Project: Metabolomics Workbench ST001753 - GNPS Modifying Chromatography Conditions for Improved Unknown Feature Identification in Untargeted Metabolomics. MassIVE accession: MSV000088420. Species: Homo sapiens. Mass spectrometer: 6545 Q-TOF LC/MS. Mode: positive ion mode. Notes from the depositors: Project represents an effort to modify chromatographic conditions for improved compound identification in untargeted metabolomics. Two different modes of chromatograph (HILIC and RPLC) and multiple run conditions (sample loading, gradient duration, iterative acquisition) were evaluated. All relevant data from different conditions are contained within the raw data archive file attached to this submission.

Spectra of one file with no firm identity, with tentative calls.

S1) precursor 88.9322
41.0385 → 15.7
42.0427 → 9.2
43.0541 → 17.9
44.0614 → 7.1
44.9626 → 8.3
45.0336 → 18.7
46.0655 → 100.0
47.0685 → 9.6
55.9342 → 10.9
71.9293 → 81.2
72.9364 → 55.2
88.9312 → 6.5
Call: Reads as iron adduct ion (FeHO2+). Confidence 0.97.

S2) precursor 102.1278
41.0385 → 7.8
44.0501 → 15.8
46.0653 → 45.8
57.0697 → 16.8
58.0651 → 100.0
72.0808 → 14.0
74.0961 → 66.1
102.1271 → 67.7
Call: Likely Triethylamine, CCN(CC)CC (C6H15N, [M+H]+). Confidence 0.80.
Assigned peaks: 102.1271: C6H16N+ (precursor); 74.0961: C4H12N+ (C2H4 lost); 72.0808: C4H10N+ (C2H6 lost); 58.0651: C3H8N+ (C3H8 lost); 57.0697: C4H9+ (C2H7N lost); 46.0653: C2H8N+ (C4H8 lost); 44.0501: C2H6N+ (C4H10 lost); 41.0385: C3H5+ (C3H11N lost)
Chance of each structure for C6H15N [M+H]+: Triethylamine, CCN(CC)CC, p=0.80; something else, p=0.20

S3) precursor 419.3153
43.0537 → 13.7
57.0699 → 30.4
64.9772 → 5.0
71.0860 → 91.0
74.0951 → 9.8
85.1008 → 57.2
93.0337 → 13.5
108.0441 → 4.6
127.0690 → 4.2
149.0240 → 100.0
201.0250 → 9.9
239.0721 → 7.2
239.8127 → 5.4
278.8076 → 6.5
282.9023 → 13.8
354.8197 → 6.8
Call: Tentative composition C26H43O4+. This spectrum alone may not be enough to confirm it. Confidence 0.76.
Assigned peaks: 93.0337: C6H5O+; 85.1008: C6H13+; 71.0860: C5H11+; 57.0699: C4H9+; 43.0537: C3H7+

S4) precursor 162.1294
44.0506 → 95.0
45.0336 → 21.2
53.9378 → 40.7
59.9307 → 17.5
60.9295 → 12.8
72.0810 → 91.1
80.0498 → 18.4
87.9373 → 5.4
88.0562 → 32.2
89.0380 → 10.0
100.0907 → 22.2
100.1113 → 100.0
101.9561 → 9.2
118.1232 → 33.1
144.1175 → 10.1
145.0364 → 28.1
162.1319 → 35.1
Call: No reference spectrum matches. No confident formula. Losses from the precursor: H2O to 144.1175. Fragments with one fitting formula: 100.1113 C6H14N+, 80.0498 C5H6N+, 72.0810 C4H10N+.

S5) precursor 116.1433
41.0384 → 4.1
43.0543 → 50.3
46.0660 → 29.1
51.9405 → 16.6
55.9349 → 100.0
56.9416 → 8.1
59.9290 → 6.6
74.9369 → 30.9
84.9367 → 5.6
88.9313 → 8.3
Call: C7H18N+; most likely C7H17N as [M+H]+. No structure assigned. Some main peaks are unassigned, so the spectrum may be mixed.

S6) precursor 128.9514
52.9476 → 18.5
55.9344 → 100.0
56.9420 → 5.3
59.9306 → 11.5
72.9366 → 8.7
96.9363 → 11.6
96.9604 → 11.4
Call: Reads as inorganic or metal-containing ion. Confidence 0.80.

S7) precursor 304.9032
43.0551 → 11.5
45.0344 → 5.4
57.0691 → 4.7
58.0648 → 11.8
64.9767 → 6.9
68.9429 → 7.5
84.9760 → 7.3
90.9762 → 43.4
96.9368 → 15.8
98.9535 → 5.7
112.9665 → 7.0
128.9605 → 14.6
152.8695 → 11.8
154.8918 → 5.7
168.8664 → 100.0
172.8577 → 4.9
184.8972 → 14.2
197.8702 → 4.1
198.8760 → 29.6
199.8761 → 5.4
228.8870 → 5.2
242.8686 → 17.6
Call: Reads as inorganic or metal-containing ion. Confidence 0.80.

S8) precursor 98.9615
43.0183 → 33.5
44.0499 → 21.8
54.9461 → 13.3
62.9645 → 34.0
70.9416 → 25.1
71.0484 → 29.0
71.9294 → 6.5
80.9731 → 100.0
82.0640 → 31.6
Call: Reads as inorganic or metal-containing ion. Confidence 0.80.

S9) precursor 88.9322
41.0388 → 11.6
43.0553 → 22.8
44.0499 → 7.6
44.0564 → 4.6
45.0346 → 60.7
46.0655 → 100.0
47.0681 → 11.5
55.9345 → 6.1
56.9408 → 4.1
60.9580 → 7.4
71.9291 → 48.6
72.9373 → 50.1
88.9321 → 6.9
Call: Reads as iron adduct ion (FeHO2+). Confidence 0.97.

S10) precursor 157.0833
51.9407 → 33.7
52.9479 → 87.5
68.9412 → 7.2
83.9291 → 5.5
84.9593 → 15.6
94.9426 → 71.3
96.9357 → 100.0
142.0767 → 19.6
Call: Reads as inorganic or metal-containing ion. Confidence 0.80.

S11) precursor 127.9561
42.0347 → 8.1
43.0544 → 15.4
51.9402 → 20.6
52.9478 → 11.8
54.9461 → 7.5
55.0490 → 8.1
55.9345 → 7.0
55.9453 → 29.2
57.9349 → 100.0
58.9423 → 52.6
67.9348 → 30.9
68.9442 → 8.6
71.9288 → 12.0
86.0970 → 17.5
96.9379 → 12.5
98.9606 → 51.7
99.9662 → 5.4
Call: Reads as inorganic or metal-containing ion. Confidence 0.80.

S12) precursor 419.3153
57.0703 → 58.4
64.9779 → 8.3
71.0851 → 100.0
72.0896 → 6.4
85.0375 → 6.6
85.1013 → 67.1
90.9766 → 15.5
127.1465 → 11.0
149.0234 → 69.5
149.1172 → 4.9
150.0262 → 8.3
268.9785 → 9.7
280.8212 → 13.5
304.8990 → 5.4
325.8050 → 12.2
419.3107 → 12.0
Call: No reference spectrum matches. Ranked ion formulas (unconfirmed): C26H43O4+ 0.87. The first would be C26H42O4 as [M+H]+. Assuming C26H43O4+: fragment formulas: 149.1172 C7H17O3+, 149.0234 C8H5O3+, 85.1013 C6H13+, 71.0851 C5H11+, 57.0703 C4H9+.

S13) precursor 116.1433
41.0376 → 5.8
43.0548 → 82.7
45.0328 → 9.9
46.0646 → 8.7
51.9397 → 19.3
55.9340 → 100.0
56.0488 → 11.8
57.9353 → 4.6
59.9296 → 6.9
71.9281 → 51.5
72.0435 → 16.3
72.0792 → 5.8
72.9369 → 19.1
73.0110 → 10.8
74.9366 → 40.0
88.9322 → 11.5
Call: Ion formula C7H18N+; adduct and structure open. Some main peaks are unassigned, so the spectrum may be mixed.

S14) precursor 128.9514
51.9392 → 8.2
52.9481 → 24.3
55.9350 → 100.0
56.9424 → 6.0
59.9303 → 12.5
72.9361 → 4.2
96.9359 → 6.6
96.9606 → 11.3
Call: Reads as inorganic or metal-containing ion. Confidence 0.80.

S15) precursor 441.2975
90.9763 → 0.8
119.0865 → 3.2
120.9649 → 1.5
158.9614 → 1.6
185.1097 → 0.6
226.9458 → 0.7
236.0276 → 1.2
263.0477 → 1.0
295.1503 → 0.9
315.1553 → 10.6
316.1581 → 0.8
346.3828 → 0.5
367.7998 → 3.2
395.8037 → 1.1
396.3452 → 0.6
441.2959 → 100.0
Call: C26H42NaO4+; most likely C26H42O4 as [M+Na]+. No structure assigned.
